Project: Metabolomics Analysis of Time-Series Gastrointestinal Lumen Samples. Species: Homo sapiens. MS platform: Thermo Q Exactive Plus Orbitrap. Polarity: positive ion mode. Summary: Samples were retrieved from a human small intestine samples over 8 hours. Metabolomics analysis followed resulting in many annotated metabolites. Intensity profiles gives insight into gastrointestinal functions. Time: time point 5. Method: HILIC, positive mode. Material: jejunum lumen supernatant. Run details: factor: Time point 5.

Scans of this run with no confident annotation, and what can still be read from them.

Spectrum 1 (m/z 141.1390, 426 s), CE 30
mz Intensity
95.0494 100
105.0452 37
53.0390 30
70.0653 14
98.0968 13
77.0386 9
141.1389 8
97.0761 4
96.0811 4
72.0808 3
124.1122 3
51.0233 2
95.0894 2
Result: Likely formula C8H16N2 ([M+H]+, ion C8H17N2+). Much of the strong signal is not assigned to this ion. The spectrum may be mixed.

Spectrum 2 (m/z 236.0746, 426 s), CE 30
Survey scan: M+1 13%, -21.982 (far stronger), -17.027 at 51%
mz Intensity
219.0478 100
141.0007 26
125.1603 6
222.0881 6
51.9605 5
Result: Ion formula probably C12H14NO2S+. Confidence 0.77.
Fragment ions: m/z 141.0007 C6H5O2S+ (C6H9N lost); m/z 219.0478 C12H11O2S+ (NH3 lost)

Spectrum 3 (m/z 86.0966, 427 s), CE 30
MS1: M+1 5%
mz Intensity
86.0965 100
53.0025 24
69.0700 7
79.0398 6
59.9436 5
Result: Ion formula C5H12N+; adduct and structure open.

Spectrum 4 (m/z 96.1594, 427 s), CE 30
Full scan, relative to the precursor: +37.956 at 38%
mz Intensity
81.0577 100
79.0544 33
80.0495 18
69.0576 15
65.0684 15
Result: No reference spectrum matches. No formula scored well.

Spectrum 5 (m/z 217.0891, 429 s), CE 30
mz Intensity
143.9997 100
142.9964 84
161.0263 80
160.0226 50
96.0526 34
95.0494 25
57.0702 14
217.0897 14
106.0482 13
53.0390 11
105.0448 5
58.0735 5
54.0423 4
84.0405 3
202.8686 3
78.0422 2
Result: Reads as magnesium adduct ion (MgC4H16N3O4Na+). Confidence 0.55.

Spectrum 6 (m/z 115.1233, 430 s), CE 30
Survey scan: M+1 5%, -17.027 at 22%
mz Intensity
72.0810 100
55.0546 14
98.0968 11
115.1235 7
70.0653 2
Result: Likely formula C6H14N2 ([M+H]+, ion C6H15N2+). Confidence 0.74.
Fragment ions: m/z 55.0546 C4H7+ (C2H8N2 lost); m/z 72.0810 C4H10N+ (C2H5N lost); m/z 98.0968 C6H12N+ (NH3 lost); m/z 115.1235 C6H15N2+ (precursor)
Ranked candidates for C6H14N2 [M+H]+: 0.04 2,4,5-trimethylimidazolidine, CC1NC(C)C(C)N1; 0.04 2-methyl-1,3-diazepane, CC1NCCCCN1; 0.04 N'-ethenylbutane-1,4-diamine, C=CNCCCCN; 0.03 2-(aziridin-1-yl)-2-methylpropan-1-amine, CC(C)(CN)N1CC1; 0.85 not listed

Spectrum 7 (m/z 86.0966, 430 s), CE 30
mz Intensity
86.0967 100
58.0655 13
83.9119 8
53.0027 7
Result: Likely formula C5H11N ([M+H]+, ion C5H12N+).

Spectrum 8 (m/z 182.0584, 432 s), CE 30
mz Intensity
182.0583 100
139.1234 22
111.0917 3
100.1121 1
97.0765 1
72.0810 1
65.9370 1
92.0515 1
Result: Ion formula C7H13KNO2+; adduct and structure open. Another ion of the same compound would help confirm this.

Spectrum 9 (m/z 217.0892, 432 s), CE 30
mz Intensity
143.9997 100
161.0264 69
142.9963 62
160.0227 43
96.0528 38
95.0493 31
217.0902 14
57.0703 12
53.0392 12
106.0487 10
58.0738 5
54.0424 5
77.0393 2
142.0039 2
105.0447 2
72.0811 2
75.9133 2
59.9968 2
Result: Reads as magnesium adduct ion (MgC4H16N3O4Na+). Confidence 0.55.

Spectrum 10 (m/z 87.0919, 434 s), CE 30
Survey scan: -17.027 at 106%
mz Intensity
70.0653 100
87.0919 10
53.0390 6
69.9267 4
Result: Likely formula C4H10N2 ([M+H]+, ion C4H11N2+). Confidence 0.80.
Fragment ions: m/z 70.0653 C4H8N+ (NH3 lost); m/z 87.0919 C4H11N2+ (precursor)
Ranked candidates for C4H10N2 [M+H]+: 0.12 2-methylcyclopropane-1,1-diamine, CC1CC1(N)N; 0.88 not listed

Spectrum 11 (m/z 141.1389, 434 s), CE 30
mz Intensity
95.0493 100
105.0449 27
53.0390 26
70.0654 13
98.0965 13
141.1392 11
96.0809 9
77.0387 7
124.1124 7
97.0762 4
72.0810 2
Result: Likely formula C8H16N2 ([M+H]+, ion C8H17N2+). Much of the strong signal is not assigned to this ion. The spectrum may be mixed.

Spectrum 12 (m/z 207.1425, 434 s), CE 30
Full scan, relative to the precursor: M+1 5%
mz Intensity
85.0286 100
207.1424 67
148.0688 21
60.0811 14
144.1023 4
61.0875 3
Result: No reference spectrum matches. No formula scored well. Mass differences fit C3H9N to 148.0688.

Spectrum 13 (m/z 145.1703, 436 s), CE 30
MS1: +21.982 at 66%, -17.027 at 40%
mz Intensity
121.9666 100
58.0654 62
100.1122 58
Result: Ion formula probably C8H21N2+. Confidence 0.71.
Fragment ions: m/z 58.0654 C3H8N+ (C5H13N lost); m/z 100.1122 C6H14N+ (C2H7N lost)
Ranked candidates for C8H20N2 [M+H]+: 0.10 1-N,1-N,3-N,3-N-tetramethylbutane-1,3-diamine, CC(CCN(C)C)N(C)C; 0.07 N',N'-dimethylhexane-1,6-diamine, CN(C)CCCCCCN; 0.04 N,N'-diethylbutane-1,4-diamine, CCNCCCCNCC; 0.79 not listed

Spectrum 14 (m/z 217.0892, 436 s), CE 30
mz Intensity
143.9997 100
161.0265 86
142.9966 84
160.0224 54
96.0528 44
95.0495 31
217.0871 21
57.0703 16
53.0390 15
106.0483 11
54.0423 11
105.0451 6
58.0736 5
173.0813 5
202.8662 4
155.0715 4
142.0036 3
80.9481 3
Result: Reads as magnesium adduct ion (MgC4H16N3O4Na+). Confidence 0.55.

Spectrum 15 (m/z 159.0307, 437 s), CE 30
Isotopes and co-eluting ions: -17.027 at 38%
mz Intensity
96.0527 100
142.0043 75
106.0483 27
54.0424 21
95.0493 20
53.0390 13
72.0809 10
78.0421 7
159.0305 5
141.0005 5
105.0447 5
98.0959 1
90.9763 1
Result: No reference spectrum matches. No formula scored well. Mass differences fit NH3 to 142.0043. Fragments with one fitting formula: 95.0493 C6H7O+, 53.0390 C4H5+.

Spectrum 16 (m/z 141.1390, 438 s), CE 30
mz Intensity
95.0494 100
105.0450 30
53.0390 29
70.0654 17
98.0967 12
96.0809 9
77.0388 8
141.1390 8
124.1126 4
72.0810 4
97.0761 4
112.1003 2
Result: Likely formula C8H16N2 ([M+H]+, ion C8H17N2+). Much of the strong signal is not assigned to this ion. The spectrum may be mixed.

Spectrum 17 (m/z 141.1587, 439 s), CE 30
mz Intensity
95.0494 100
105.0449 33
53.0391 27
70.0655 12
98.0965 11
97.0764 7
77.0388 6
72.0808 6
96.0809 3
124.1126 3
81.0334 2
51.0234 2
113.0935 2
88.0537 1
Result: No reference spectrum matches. No formula scored well. The spectrum may be mixed.

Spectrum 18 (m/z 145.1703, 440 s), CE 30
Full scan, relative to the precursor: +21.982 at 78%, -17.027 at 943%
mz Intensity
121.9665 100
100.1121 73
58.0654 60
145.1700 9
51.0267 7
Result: Likely formula C8H20N2 ([M+H]+, ion C8H21N2+). Likely class: Organonitrogen compounds. Confidence 0.99.
Fragment ions: m/z 58.0654 C3H8N+ (C5H13N lost); m/z 100.1121 C6H14N+ (C2H7N lost); m/z 145.1700 C8H21N2+ (precursor)
Ranked candidates for C8H20N2 [M+H]+: 0.12 1-N,1-N,3-N,3-N-tetramethylbutane-1,3-diamine, CC(CCN(C)C)N(C)C; 0.03 1-N,3-N-diethylbutane-1,3-diamine, CCNCCC(C)NCC; 0.85 not listed

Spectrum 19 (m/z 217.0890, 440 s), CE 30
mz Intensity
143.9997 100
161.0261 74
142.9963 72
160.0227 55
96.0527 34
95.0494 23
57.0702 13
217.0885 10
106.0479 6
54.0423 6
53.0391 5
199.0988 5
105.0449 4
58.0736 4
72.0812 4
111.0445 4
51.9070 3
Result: Reads as magnesium adduct ion (MgC4H16N3O4Na+). Confidence 0.55.

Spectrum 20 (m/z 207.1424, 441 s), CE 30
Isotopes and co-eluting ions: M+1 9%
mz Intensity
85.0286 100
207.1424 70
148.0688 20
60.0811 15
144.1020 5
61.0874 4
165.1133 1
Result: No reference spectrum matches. No formula scored well. Mass differences fit C3H9N to 148.0688.

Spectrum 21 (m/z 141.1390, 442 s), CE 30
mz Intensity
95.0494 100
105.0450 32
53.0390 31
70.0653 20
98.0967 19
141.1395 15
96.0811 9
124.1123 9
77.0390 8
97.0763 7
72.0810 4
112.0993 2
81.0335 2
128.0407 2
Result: Likely formula C8H16N2 ([M+H]+, ion C8H17N2+). Much of the strong signal is not assigned to this ion. The spectrum may be mixed.

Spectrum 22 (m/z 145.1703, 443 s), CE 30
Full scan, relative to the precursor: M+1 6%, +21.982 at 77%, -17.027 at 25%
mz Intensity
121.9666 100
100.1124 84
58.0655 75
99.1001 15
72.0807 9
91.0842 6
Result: Likely formula C8H20N2 ([M+H]+, ion C8H21N2+). Likely class: Organonitrogen compounds. Confidence 0.99.
Fragment ions: m/z 58.0655 C3H8N+ (C5H13N lost); m/z 72.0807 C4H10N+ (C4H11N lost); m/z 100.1124 C6H14N+ (C2H7N lost)
Ranked candidates for C8H20N2 [M+H]+: 0.12 1-N,1-N,3-N,3-N-tetramethylbutane-1,3-diamine, CC(CCN(C)C)N(C)C; 0.03 1-N,3-N-diethylbutane-1,3-diamine, CCNCCC(C)NCC; 0.85 not listed

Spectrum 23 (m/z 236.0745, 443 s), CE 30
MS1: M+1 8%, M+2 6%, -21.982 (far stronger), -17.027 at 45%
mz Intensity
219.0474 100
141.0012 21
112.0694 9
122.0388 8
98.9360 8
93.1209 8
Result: Ion formula probably C12H14NO2S+. Confidence 0.86.
Fragment ions: m/z 141.0012 C6H5O2S+ (C6H9N lost); m/z 219.0474 C12H11O2S+ (NH3 lost)

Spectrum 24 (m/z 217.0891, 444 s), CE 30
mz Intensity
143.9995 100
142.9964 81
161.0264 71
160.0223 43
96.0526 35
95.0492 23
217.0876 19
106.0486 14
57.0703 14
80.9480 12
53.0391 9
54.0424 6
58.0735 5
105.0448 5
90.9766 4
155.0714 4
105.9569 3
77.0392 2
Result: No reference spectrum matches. No formula scored well. Mass differences fit C4H8 to 161.0264. Fragments with one fitting formula: 95.0492 C6H7O+, 57.0703 C4H9+, 53.0391 C4H5+.

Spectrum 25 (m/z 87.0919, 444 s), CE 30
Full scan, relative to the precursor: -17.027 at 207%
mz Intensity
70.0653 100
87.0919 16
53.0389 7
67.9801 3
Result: Likely formula C4H10N2 ([M+H]+, ion C4H11N2+). Confidence 0.88.
Fragment ions: m/z 70.0653 C4H8N+ (NH3 lost); m/z 87.0919 C4H11N2+ (precursor)
Ranked candidates for C4H10N2 [M+H]+: 0.12 2-methylcyclopropane-1,1-diamine, CC1CC1(N)N; 0.05 1-imino-2-methylpropan-2-amine, CC(C)(N)C=N; 0.04 but-3-ene-1,1-diamine, C=CCC(N)N; 0.03 2-methylpropanimidamide, CC(C)C(=N)N; 0.76 not listed
